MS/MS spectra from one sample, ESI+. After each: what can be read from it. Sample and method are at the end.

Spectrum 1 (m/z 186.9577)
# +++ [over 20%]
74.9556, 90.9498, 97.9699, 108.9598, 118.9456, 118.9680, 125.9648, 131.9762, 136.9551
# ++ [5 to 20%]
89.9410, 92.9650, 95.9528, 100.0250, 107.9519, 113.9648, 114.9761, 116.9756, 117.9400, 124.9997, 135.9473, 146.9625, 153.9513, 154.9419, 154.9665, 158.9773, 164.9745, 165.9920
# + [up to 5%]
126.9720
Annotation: Likely inorganic or metal-containing ion. Elutes at 0.2 min.

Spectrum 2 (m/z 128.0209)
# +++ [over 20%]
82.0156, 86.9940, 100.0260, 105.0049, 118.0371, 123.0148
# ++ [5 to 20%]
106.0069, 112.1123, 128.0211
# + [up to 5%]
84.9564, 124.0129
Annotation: Precursor loses CO to 100.0260, CH2O2 to 82.0156. Elutes at 0.2 min.

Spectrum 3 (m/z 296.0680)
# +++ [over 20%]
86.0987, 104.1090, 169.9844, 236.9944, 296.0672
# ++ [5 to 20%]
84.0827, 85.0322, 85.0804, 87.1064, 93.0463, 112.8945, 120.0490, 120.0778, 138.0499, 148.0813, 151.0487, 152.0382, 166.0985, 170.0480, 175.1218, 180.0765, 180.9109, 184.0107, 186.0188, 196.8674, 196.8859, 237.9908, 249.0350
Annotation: Precursor loses C3H9N to 236.9944. [M+K]+ of C8H20NO6P; best candidate, uncertain: Glycero-3-phosphocholine, C[N+](C)(C)CCOP(=O)([O-])OCC(O)CO. A better scan would help confirm this. Elutes at 0.3 min.
Candidates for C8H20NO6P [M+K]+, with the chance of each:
Glycero-3-phosphocholine, C[N+](C)(C)CCOP(=O)([O-])OCC(O)CO (51%)
something else (49%)

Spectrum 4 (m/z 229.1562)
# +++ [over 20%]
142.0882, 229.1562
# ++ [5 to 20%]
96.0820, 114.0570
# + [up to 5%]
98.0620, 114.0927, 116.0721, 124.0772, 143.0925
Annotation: [M]+ of C11H21N2O3; best candidate, uncertain: Tmap, CC(C(=O)N1CCCC1C(=O)[O-])[N+](C)(C)C. Elutes at 0.3 min.
Candidates, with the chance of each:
Tmap, CC(C(=O)N1CCCC1C(=O)[O-])[N+](C)(C)C as [M]+ (69%)
C[N+](C)(C)CCC(=O)N1CCCC1C(=O)O as [M]+ (in silico) (3%)
something else (28%)

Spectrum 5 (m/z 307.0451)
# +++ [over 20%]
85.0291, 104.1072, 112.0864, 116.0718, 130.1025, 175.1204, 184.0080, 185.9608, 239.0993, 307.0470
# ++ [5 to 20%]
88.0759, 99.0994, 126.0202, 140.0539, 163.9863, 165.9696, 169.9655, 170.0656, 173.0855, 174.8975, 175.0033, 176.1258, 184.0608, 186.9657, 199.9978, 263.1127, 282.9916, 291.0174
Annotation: Precursor loses C5H8O4 to 175.0033. Fragments with one fitting formula: 116.0718 C5H10NO2+, 104.1072 C5H14NO+, 88.0759 C4H10NO+. Elutes at 0.3 min.

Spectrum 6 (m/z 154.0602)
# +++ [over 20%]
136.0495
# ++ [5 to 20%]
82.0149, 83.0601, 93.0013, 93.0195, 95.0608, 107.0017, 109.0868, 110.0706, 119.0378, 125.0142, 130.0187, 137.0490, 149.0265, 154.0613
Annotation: Precursor loses H2O to 136.0495, CO2 to 110.0706. Tentative composition C4H9N3NaO2+. A better scan would help confirm this. Elutes at 0.3 min.
Candidates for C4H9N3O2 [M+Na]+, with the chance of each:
Creatine, CN(CC(=O)O)C(=N)N (28%)
something else (72%)

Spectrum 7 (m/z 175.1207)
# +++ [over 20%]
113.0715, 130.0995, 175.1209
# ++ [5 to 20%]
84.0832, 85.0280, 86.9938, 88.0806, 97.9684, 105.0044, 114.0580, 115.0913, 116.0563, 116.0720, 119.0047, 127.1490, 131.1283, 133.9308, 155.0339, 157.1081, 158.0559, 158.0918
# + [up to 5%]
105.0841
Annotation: Precursor loses CH3NO to 130.0995. Fragment formulas: 158.0918 C6H12N3O2+, 157.1081 C6H13N4O+, 131.1283 C5H15N4+, 130.0995 C5H12N3O+, 116.0720 C5H10NO2+, 113.0715 C5H9N2O+. [M+H]+ of C6H14N4O2; a weak lead is Arginine, NC(N)=NCCCC(N)C(=O)O or something close to it. Elutes at 0.4 min.

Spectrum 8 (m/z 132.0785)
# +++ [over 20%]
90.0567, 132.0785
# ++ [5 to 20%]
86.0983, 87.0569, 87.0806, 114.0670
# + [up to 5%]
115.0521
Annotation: Precursor loses CH3NO to 87.0569. Likely Creatine, CN(CC(=O)O)C(=N)N (C4H9N3O2, [M+H]+). Likely class: Carboxylic acids and derivatives. A better scan would help confirm this. Elutes at 0.4 min.
Candidates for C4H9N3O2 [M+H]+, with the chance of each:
Creatine, CN(CC(=O)O)C(=N)N (75%)
something else (25%)

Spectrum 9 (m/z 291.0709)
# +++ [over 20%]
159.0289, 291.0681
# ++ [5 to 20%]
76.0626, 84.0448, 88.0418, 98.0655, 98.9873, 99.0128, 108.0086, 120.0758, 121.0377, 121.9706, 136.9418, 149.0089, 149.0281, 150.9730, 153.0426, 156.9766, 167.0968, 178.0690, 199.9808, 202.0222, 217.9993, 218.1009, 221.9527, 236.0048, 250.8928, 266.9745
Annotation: Precursor loses C5H8O4 to 159.0289. [M+Na]+ of C10H12N4O5; best candidate, uncertain: Inosine, O=c1nc[nH]c2c1ncn2C1OC(CO)C(O)C1O. Likely class: Purine nucleosides. A better scan would help confirm this. Elutes at 0.4 min.
Candidates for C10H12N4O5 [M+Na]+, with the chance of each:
Inosine, O=c1nc[nH]c2c1ncn2C1OC(CO)C(O)C1O (69%)
Allopurinol riboside, OCC1OC(n2ncc3c(O)ncnc32)C(O)C1O (4%)
something else (27%)

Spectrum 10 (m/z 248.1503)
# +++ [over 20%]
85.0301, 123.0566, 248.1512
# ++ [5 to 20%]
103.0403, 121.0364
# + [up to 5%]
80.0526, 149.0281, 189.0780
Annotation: Assigned ions: 103.0403 C4H7O3+, 85.0301 C4H5O2+. Tentative composition C11H22NO5+. Elutes at 0.4 min.

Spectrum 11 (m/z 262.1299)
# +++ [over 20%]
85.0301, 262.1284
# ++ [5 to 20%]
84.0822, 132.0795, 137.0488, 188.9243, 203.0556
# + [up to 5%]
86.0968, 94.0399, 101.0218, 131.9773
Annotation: Main product ions: 203.0556 C8H11O6+, 86.0968 C5H12N+, 85.0301 C4H5O2+, 84.0822 C5H10N+. C11H20NO6+; most likely C11H19NO6 as [M+H]+. No structure assigned. Elutes at 0.5 min.

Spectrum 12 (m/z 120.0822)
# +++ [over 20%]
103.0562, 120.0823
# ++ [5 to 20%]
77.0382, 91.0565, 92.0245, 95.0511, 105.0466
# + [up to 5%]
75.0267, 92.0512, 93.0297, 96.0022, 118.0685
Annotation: Precursor loses NH3 to 103.0562. Ion formula C8H10N+; adduct and structure open. A better scan would help confirm this. Elutes at 0.5 min.

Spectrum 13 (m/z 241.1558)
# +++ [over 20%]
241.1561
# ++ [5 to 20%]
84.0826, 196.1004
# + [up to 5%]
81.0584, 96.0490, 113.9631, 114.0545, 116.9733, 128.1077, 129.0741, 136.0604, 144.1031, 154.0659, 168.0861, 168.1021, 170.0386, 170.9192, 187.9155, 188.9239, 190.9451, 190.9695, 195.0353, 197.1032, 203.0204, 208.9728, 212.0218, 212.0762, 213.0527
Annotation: Ion formula C12H21N2O3+; adduct and structure open. A better scan would help confirm this. Elutes at 0.5 min.

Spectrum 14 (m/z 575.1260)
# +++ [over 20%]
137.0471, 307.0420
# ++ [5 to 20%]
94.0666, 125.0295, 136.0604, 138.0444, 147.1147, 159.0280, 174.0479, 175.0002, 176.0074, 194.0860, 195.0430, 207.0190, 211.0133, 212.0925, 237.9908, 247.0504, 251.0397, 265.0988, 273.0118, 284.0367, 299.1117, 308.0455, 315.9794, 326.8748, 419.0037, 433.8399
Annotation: Fragments with one fitting formula: 94.0666 C6H8N+. Elutes at 0.6 min.

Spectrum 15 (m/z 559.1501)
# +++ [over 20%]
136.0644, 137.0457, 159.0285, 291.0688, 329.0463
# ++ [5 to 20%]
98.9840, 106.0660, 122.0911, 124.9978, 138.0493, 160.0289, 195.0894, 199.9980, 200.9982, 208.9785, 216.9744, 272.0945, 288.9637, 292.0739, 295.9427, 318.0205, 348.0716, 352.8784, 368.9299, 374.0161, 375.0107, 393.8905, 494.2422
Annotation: Ion formula C20H24N8NaO10+; adduct and structure open. A better scan would help confirm this. Elutes at 0.7 min.
Candidates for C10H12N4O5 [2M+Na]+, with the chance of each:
Inosine, O=c1nc[nH]c2c1ncn2C1OC(CO)C(O)C1O (30%)
something else (70%)

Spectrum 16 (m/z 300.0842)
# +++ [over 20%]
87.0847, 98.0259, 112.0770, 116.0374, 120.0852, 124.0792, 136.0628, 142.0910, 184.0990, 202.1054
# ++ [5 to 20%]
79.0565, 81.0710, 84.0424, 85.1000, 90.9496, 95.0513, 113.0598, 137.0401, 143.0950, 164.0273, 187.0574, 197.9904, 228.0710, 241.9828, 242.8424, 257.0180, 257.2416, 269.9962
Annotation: Precursor loses H3PO4 to 202.1054. Fragments: 136.0628 C4H10NO4+, 112.0770 C6H10NO+, 98.0259 C4H4NO2+, 81.0710 C6H9+. C9H19NO8P+; most likely C9H18NO8P as [M+H]+. No structure assigned. Elutes at 0.8 min.

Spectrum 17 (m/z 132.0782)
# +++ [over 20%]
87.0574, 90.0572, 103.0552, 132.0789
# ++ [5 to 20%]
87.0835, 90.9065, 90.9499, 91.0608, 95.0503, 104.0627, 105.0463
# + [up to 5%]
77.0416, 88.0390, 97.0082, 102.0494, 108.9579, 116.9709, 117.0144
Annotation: Precursor loses CH3NO to 87.0574. Likely Creatine, CN(CC(=O)O)C(=N)N (C4H9N3O2, [M+H]+). Likely class: Carboxylic acids and derivatives. A better scan would help confirm this. Elutes at 0.8 min.
Candidates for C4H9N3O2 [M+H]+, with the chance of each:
Creatine, CN(CC(=O)O)C(=N)N (79%)
2-carbamimidamidopropanoic acid, CC(NC(=N)N)C(=O)O (3%)
something else (18%)

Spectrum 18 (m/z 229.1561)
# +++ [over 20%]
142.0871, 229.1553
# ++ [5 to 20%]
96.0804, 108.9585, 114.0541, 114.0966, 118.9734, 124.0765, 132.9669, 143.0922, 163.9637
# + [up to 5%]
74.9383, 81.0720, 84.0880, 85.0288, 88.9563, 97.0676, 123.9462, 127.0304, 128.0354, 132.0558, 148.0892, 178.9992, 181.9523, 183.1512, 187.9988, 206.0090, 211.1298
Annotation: Fragments: 142.0871 C7H12NO2+, 114.0541 C5H8NO2+, 96.0804 C6H10N+. Tentative composition C11H21N2O3+. Elutes at 0.9 min.

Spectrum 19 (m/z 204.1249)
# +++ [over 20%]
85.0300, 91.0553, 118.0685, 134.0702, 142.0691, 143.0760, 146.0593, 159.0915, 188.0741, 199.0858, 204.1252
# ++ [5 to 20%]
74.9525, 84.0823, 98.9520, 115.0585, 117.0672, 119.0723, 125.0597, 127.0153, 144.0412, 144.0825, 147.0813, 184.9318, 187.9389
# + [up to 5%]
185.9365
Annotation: Ion formula C9H18NO4+; adduct and structure open. A better scan would help confirm this. Elutes at 1.0 min.

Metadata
Organism: Mus musculus
Acquired on: maXis
Material: heart tissue
Health: uninfected control
Data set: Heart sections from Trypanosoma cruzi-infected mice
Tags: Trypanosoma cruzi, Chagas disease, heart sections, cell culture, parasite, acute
